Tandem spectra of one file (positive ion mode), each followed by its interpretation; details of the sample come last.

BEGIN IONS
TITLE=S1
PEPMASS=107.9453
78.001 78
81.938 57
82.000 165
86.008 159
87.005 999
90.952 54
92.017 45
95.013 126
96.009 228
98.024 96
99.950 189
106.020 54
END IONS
Formula: undetermined. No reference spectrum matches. It comes off at 901 s.

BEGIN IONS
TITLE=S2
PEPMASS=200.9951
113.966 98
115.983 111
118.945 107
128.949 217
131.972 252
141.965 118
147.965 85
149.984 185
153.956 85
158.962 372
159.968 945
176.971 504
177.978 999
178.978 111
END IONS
Reads as inorganic or metal-containing ion. It comes off at 897 s.

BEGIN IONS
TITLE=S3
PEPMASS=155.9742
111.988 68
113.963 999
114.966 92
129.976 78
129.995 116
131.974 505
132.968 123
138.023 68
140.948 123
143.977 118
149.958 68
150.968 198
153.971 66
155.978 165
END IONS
Likely iron adduct ion: FeC4H6NO2+. It comes off at 896 s.

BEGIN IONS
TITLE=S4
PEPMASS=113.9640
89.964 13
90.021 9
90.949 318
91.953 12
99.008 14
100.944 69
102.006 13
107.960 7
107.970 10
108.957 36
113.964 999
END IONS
Likely iron adduct ion: FeC2H4NO+. It comes off at 893 s.

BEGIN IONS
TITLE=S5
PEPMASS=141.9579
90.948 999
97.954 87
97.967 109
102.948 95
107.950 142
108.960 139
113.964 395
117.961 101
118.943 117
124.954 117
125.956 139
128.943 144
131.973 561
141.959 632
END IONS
Reads as inorganic or metal-containing ion. It comes off at 896 s.

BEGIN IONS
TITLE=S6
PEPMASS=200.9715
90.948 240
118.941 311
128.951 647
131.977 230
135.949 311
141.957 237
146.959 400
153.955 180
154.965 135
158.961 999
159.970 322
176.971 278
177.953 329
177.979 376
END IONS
Reads as inorganic or metal-containing ion. This scan alone may not settle the call. It comes off at 898 s.

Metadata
Sample origin: Citrus sinensis
Instrument: maXis 4G
Material: leaf
Extract: ethanol (100%)
Title: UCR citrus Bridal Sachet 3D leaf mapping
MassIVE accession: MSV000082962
